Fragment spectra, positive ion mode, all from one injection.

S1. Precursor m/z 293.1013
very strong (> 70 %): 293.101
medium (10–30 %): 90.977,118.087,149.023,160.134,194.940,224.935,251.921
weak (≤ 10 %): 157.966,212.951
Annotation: The ion is C14H14N4NaO2+. This ion alone may not settle the call. Observed at 48 s.

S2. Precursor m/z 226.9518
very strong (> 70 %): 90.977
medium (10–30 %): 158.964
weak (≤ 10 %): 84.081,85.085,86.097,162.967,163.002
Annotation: Likely inorganic or metal-containing ion. Observed at 50 s.

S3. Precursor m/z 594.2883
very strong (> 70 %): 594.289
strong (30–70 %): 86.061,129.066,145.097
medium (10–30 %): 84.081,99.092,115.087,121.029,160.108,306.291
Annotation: Low-mass fragments fit 160.108 C6H14N3O2+, 145.097 C6H13N2O2+, 129.066 C5H9N2O2+, 115.087 C5H11N2O+, 99.092 C5H11N2+, 86.061 C4H8NO+, 84.081 C5H10N+. Commonly read as 84.081 (lysine or pipecolate immonium), though other structures fit. Observed at 162 s.

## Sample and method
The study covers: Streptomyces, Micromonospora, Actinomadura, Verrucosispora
Mass spectrometer: Q Exactive
Study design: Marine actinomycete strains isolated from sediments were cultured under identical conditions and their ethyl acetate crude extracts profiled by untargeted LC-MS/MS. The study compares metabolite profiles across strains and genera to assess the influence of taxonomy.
Strain: PTE-080
Extract: ethyl acetate
Material: bacterial culture crude extract
Time: 7 days
Method: Q Exactive, C18, positive mode
Medium: medium A1
Project: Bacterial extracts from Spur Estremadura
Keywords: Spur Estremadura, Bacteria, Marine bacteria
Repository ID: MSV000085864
